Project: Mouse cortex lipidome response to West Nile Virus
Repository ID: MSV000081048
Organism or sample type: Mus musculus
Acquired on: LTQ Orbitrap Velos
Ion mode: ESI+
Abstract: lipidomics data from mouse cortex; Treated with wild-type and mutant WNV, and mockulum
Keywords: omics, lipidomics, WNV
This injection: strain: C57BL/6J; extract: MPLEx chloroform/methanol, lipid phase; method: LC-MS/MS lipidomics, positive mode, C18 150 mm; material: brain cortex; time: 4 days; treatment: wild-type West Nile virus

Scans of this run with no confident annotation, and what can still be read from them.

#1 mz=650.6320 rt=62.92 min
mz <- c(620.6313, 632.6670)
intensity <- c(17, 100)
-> Reads as inorganic or metal-containing ion. This scan alone may not settle the call. (p = 0.78)

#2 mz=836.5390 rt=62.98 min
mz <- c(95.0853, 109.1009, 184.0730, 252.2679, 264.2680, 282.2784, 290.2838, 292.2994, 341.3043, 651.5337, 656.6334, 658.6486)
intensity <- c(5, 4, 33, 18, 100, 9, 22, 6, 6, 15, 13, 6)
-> Likely the lipid PS 40:6 (C46H78NO10P, [M+H]+). (p = 0.80).
Peak formulas, by exact mass: 95.0853 C7H11+ | 109.1009 C8H13+ | 184.0730 C5H15NO4P+ | 252.2679 C17H34N+ | 264.2680 C18H34N+ | 282.2784 C18H36NO+ | 290.2838 C20H36N+ | 292.2994 C20H38N+ | 341.3043 C21H41O3+

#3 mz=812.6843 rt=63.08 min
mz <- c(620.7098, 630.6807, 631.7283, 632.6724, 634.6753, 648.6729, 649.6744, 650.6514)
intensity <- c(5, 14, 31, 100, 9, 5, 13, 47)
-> Best ion formula, uncertain: C48H92NO8+. The selected precursor is its M+2 isotope peak.

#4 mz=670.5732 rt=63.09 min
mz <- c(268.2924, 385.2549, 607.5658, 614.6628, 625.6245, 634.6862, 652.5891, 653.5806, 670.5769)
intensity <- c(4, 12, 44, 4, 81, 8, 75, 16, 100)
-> Reads as inorganic or metal-containing ion. (p = 0.65)

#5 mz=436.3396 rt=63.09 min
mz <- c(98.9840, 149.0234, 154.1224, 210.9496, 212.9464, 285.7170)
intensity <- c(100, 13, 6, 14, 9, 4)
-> Best ion formula, uncertain: C26H46NO4+. This scan alone may not settle the call. Some main peaks are unassigned, so the spectrum may be mixed.

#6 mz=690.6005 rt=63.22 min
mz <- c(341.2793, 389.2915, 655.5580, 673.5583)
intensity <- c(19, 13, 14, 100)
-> Best ion formula, uncertain: C43H80NO5+.

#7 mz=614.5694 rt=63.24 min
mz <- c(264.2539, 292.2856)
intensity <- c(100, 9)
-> Best ion formula, uncertain: C37H76NO5+. This scan alone may not settle the call. Some main peaks are unassigned, so the spectrum may be mixed.

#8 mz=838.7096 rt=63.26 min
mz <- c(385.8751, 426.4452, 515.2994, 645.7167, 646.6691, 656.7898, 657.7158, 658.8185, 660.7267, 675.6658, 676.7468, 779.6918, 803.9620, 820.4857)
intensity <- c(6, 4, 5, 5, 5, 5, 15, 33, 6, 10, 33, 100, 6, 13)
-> The ion is C50H96NO8+. This scan alone may not settle the call.

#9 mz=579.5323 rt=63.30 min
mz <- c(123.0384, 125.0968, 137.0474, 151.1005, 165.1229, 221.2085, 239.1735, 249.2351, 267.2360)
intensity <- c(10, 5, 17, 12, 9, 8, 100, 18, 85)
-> The ion is C37H71O4+. This scan alone may not settle the call.

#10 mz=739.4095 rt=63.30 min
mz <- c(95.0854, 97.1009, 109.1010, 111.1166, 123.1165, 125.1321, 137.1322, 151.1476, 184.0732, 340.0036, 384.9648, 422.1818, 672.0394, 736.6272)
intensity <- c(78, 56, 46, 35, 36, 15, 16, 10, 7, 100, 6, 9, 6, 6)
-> Fragments with one fitting formula: 151.1476 C11H19+, 137.1322 C10H17+, 125.1321 C9H17+, 123.1165 C9H15+, 111.1166 C8H15+, 109.1010 C8H13+, 97.1009 C7H13+, 95.0854 C7H11+.

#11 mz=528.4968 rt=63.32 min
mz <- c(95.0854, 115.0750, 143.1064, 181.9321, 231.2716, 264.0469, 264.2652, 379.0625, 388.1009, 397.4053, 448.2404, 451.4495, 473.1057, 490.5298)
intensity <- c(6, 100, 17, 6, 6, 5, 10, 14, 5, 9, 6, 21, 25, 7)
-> Fragments with one fitting formula: 143.1064 C8H15O2+, 115.0750 C6H11O2+, 95.0854 C7H11+. Formula candidates: C32H66NO4+ (38% of fragment height).

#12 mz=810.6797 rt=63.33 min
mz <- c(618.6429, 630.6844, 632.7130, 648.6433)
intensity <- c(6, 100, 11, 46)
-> Best ion formula, uncertain: C48H92NO8+. This scan alone may not settle the call.

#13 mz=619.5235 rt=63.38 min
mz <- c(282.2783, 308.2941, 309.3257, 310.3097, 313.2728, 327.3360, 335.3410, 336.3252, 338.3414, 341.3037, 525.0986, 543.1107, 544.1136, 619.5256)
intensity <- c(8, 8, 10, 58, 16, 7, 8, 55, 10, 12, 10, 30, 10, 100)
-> Best ion formula, uncertain: C37H72NaO5+. This scan alone may not settle the call.

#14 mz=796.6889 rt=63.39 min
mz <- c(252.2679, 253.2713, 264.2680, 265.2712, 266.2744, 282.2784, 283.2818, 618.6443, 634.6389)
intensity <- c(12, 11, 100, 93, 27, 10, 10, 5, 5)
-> Best ion formula, uncertain: C48H92NO7+. The selected precursor is its M+2 isotope peak.

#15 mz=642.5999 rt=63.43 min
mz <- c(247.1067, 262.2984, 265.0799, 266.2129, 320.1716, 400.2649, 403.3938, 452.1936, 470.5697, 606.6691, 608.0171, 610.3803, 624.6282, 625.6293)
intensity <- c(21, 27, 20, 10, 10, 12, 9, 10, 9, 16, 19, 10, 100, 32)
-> Best ion formula, uncertain: C39H80NO5+.
